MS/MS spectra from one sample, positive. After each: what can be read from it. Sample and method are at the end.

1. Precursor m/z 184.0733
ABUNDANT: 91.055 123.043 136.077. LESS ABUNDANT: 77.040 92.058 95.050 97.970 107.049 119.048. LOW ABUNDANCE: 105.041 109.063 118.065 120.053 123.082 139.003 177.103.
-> Best ion formula, uncertain: C7H15KNO2+. Another ion of the same compound would help confirm this. It comes off at 16 s.

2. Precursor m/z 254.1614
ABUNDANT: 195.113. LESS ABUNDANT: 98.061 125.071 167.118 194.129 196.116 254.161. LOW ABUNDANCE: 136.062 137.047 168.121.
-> Fragment formulas: 167.118 C9H15N2O+, 125.071 C6H9N2O+. [M+H]+ of C11H19N5O2; a weak lead is Verpacamide A, NC(N)=NCCCC1NC(=O)C2CCCN2C1=O or something close to it. Class: Carboxylic acids and derivatives. It comes off at 22 s.
Structure candidates for C11H19N5O2 [M+H]+, most likely first: 0.58 Verpacamide A, NC(N)=NCCCC1NC(=O)C2CCCN2C1=O; 0.42 none of these

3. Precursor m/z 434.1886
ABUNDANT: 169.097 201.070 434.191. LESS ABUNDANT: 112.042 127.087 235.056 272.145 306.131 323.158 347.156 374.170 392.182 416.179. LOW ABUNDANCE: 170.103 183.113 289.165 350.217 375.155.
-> Mass differences fit H2O to 416.179, C2H2O to 392.182, C2H4O2 to 374.170. Likely formula C17H31N5O4S2 ([M+H]+, ion C17H32N5O4S2+). A better scan would help confirm this. It comes off at 27 s.

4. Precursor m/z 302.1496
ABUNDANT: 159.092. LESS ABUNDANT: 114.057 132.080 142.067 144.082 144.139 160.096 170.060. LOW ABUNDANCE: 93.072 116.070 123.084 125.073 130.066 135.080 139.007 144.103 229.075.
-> Main product ions: 159.092 C10H11N2+, 132.080 C9H10N+. Likely trp-pro, NC(Cc1c[nH]c2ccccc12)C(=O)N1CCCC1C(=O)O or a close isomer (C16H19N3O3, [M+H]+). Class: Carboxylic acids and derivatives. It comes off at 197 s.
Structure candidates for C16H19N3O3 [M+H]+, most likely first: 0.83 trp-pro, NC(Cc1c[nH]c2ccccc12)C(=O)N1CCCC1C(=O)O; 0.17 none of these

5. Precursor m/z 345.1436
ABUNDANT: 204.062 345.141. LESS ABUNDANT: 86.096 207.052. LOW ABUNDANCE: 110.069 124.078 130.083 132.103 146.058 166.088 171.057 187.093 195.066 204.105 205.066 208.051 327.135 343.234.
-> Mass differences fit H2O to 327.135. By mass alone: 86.096 C5H12N+. Commonly read as 86.096 (leucine or isoleucine immonium), though other structures fit. Formula: undetermined. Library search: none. It comes off at 219 s.

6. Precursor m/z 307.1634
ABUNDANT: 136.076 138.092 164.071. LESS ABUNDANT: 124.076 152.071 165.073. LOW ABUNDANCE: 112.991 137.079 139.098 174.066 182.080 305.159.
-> Composition C16H23N2O4+; not identified further. A better scan would help confirm this. It comes off at 229 s.

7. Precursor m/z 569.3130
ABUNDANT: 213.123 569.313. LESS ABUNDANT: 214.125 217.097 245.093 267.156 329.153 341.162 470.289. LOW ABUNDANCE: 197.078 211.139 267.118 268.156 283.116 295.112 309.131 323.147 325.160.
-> [M+Na]+ of C24H50O13, probably dodecaethylene glycol, OCCOCCOCCOCCOCCOCCOCCOCCOCCOCCOCCOCCO. Another ion of the same compound would help confirm this. It comes off at 231 s.

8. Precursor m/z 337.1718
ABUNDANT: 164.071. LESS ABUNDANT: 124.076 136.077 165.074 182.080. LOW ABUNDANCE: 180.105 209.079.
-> Assigned ions: 182.080 C9H12NO3+, 164.071 C9H10NO2+, 136.077 C8H10NO+, 124.076 C7H10NO+. Best ion formula, uncertain: C17H25N2O5+. It comes off at 239 s.

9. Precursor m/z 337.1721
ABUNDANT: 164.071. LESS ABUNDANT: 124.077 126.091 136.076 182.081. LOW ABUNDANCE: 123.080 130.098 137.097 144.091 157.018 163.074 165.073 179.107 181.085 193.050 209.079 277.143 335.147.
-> Assigned ions: 164.071 C9H10NO2+, 136.076 C8H10NO+. Best ion formula, uncertain: C17H25N2O5+. It comes off at 240 s.

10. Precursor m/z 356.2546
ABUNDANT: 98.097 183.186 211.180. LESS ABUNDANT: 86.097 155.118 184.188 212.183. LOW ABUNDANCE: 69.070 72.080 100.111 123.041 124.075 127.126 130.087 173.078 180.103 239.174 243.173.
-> Assigned ions: 183.186 C11H23N2+, 98.097 C6H12N+. Best ion formula, uncertain: C18H34N3O4+. It comes off at 245 s.

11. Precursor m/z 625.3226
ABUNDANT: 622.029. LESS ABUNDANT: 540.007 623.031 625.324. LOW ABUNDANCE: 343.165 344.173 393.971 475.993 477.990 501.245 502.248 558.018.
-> Best ion formula, uncertain: C33H45N4O8+. Another ion of the same compound would help confirm this. Much of the strong signal is not assigned to this ion. It comes off at 253 s.

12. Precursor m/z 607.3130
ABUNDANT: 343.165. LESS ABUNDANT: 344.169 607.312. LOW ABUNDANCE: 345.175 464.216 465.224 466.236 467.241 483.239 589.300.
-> Likely formula C33H42N4O7 ([M+H]+, ion C33H43N4O7+). A better scan would help confirm this. It comes off at 257 s.

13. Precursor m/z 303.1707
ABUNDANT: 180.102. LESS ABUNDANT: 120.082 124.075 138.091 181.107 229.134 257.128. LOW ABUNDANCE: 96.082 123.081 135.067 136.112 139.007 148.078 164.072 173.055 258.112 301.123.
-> Mass differences fit C2H6O to 257.128. Fragments: 180.102 C10H14NO2+, 124.075 C7H10NO+. Best ion formula, uncertain: C17H23N2O3+. It comes off at 260 s.

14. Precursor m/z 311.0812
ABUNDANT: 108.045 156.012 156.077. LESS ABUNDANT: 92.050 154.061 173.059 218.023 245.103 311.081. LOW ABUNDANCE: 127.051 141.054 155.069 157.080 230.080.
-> Main product ions: 156.077 C6H10N3O2+, 156.012 C6H6NO2S+, 108.045 C6H6NO+. [M+H]+ of C12H14N4O4S, probably Sulfadimethoxine, COc1cc(NS(=O)(=O)c2ccc(N)cc2)nc(OC)n1. It comes off at 261 s.
Structure candidates for C12H14N4O4S [M+H]+, most likely first: 0.79 Sulfadimethoxine, COc1cc(NS(=O)(=O)c2ccc(N)cc2)nc(OC)n1; 0.09 sulphamoprine, COc1cc(OC)nc(NS(=O)(=O)c2ccc(N)cc2)n1; 0.05 Sulfadoxine, COc1ncnc(NS(=O)(=O)c2ccc(N)cc2)c1OC; 0.07 none of these

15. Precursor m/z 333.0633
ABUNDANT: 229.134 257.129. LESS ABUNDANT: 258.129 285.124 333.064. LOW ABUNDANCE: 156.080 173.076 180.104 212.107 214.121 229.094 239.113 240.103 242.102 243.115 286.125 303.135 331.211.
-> Composition C12H14N4NaO4S+; not identified further. Another ion of the same compound would help confirm this. Much of the strong signal is not assigned to this ion. It comes off at 261 s.

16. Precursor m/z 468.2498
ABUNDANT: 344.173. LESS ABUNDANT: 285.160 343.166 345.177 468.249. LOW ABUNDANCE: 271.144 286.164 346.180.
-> Candidate ion formulas, none certain: C26H34N3O5+ 0.28. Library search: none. It comes off at 263 s.

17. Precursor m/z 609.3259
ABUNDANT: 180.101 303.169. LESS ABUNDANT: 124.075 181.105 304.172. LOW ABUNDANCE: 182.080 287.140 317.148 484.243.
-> Peaks explained: 180.101 C10H14NO2+, 124.075 C7H10NO+. Likely formula C33H44N4O7 ([M+H]+, ion C33H45N4O7+). It comes off at 297 s.
Structure candidates for C33H44N4O7 [M+H]+, most likely first: 0.30 CCC1=C(C)C(Cc2[nH]c(Cc3[nH]c(CC4NC(=O)C(C)=C4CCO)c(C)c3CCC(=O)O)c(CCC(=O)O)c2C)NC1=O; 0.04 CC=C1C(=O)NC(Cc2[nH]c(Cc3[nH]c(=CC4NC(=O)C(C)C4CC)c(=CO)c3CCC(=O)O)c(CCC(=O)O)c2C)C1C; 0.04 CCC1C(=O)NC(Cc2[nH]c(Cc3[nH]c(C=C4NC(=O)C(C)C4CC)c(C)c3CCC(=O)O)c(CCC(=O)O)c2C)C1=CO; 0.62 none of these

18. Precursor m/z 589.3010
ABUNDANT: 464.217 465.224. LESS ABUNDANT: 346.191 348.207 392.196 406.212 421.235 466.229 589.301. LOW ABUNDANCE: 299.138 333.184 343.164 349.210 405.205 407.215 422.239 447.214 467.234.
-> Peaks explained: 465.224 C28H33O6+, 447.214 C28H31O5+, 348.207 C22H26N3O+, 346.191 C22H24N3O+. Likely formula C33H40N4O6 ([M+H]+, ion C33H41N4O6+). Class: Tetrapyrroles and derivatives. It comes off at 308 s.
Structure candidates for C33H40N4O6 [M+H]+, most likely first: 0.13 CC=C1C(=CC2=NC(=Cc3[nH]c(CC4NC(=O)C(CC)=C4C)c(C)c3CCC(=O)O)C(CCC(=O)O)=C2C)NC(=O)C1C (in silico); 0.87 none of these

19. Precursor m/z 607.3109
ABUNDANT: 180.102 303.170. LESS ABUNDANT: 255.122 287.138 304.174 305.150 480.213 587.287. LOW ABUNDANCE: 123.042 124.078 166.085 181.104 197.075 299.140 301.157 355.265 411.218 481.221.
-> Fragment formulas: 303.170 C17H23N2O3+, 287.138 C16H19N2O3+, 180.102 C10H14NO2+. Best ion formula, uncertain: C33H43N4O7+. It comes off at 309 s.

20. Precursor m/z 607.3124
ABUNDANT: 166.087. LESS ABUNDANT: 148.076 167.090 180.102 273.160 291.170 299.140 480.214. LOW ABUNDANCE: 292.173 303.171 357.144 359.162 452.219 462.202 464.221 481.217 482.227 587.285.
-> Fragments: 291.170 C16H23N2O3+, 273.160 C16H21N2O2+, 166.087 C9H12NO2+, 148.076 C9H10NO+. Best ion formula, uncertain: C33H43N4O7+. Class: Tetrapyrroles and derivatives. It comes off at 313 s.

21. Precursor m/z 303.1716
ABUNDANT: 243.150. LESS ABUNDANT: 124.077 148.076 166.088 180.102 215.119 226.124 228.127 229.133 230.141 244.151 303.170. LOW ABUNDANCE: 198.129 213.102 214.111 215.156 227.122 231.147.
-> Mass differences fit C2H4O2 to 243.150. Peaks explained: 243.150 C15H19N2O+, 229.133 C14H17N2O+, 215.119 C13H15N2O+, 180.102 C10H14NO2+, 166.088 C9H12NO2+, 148.076 C9H10NO+. [M+H]+ of C17H22N2O3; a weak lead is CCC1=C(C)C(=O)NC1=Cc1[nH]c(C)c(CCC(=O)O)c1C or something close to it. Class: Tetrapyrroles and derivatives. It comes off at 318 s.
Structure candidates for C17H22N2O3 [M+H]+, most likely first: 0.20 CCC1=C(C)C(=O)NC1=Cc1[nH]c(C)c(CCC(=O)O)c1C; 0.04 CCC1=C(CC)C(=Cc2[nH]cc(CCC(=O)O)c2C)NC1=O; 0.03 CCC1=C(C)C(=O)NC1=Cc1cc(C)c(CCCC(=O)O)[nH]1; 0.73 none of these

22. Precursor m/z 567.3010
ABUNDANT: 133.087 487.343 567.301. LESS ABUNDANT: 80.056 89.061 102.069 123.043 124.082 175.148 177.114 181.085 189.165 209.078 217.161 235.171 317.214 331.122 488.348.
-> Best ion formula, uncertain: C28H48NaO8S+. A better scan would help confirm this. It comes off at 320 s.

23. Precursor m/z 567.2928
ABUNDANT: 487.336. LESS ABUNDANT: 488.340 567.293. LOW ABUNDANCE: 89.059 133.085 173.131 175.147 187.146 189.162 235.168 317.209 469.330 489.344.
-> Mass differences fit SO3 to 487.336. By mass alone: 89.059 C4H9O2+. Formula: undetermined. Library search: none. It comes off at 333 s.

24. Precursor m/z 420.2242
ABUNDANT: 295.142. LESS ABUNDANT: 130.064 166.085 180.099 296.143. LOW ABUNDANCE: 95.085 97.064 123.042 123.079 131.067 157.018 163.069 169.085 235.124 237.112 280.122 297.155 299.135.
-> Fragment formulas: 169.085 C9H13O3+, 166.085 C9H12NO2+, 130.064 C9H8N+, 97.064 C6H9O+. Best ion formula, uncertain: C25H30N3O3+. It comes off at 335 s.

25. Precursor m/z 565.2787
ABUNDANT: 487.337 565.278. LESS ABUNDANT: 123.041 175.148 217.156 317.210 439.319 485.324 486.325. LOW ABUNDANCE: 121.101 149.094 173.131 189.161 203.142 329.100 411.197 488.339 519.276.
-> Mass differences fit CH2O2 to 519.276, SO3 to 485.324. Formula: undetermined. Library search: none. It comes off at 339 s.

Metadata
Source: Homo sapiens
Acquired on: maXis
Study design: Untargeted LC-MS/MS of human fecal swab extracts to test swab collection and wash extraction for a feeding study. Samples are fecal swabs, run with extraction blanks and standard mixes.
Method: C18 RP-UHPLC, positive ESI, Bruker maXis Impact HD
Extract: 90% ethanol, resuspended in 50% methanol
Material: feces (swab extract)
Project: feeding study
MassIVE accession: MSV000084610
